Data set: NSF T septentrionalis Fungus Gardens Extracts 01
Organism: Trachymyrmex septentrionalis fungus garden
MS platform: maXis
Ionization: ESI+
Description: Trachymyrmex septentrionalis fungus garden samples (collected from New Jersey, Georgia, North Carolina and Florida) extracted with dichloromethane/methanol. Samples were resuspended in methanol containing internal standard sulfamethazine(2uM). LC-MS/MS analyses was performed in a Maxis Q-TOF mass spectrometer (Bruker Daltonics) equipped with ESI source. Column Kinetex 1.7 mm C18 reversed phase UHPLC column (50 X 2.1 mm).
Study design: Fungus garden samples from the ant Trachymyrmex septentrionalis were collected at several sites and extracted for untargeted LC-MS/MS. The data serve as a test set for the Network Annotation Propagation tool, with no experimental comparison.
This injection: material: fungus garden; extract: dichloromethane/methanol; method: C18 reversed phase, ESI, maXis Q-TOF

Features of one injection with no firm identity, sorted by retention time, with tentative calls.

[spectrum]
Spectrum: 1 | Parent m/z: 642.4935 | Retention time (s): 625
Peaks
(175.0370, 13)  (177.0563, 19)(C13H7N+•)  (193.0537, 35)  (199.1057, 10)  (202.0722, 11)
(211.0603, 100)(C10H11O5+)  (212.0678, 14)(C10H12O5+•)  (213.0787, 59)(C13H11NO2+•)  (229.0041, 8)  (229.0724, 9)
(279.2015, 9)  (288.0134, 9)  (305.0000, 9)  (305.2500, 9)  (312.1590, 10)(C19H22NO3+)
(319.2048, 8)(C23H27O+)  (325.2021, 13)(C18H29O5+)  (339.2874, 9)  (363.1329, 9)  (423.3121, 7)(C25H43O5+)
(441.2397, 8)  (482.3879, 8)  (531.3953, 9)  (535.3208, 10)  (536.3203, 10)
(586.5538, 8)  (640.9103, 12)  (642.4955, 7)(C36H68NO8+ precursor)
Interpretation: Tentative composition C36H68NO8+. Another ion of the same compound would help confirm this. Confidence 0.85.

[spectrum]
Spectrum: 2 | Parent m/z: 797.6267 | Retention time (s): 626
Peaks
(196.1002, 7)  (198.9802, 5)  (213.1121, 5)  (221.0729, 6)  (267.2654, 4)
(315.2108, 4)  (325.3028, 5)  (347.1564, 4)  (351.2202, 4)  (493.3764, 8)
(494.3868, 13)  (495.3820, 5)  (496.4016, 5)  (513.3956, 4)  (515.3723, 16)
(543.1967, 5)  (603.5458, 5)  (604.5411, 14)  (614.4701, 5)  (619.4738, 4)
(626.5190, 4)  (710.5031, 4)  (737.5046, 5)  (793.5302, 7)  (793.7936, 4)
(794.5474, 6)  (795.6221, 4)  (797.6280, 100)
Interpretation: Tentative composition C48H86NaO7+. Another ion of the same compound would help confirm this.

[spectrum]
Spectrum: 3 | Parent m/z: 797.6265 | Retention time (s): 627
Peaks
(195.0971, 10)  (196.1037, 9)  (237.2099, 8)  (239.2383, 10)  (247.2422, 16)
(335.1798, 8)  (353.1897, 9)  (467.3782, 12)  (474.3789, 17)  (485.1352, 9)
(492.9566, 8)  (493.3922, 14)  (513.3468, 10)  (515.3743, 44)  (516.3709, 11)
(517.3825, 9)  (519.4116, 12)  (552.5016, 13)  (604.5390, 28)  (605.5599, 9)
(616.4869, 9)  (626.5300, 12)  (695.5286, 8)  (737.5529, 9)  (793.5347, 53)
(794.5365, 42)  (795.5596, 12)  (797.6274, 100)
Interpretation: Tentative composition C48H86NaO7+. Another ion of the same compound would help confirm this.
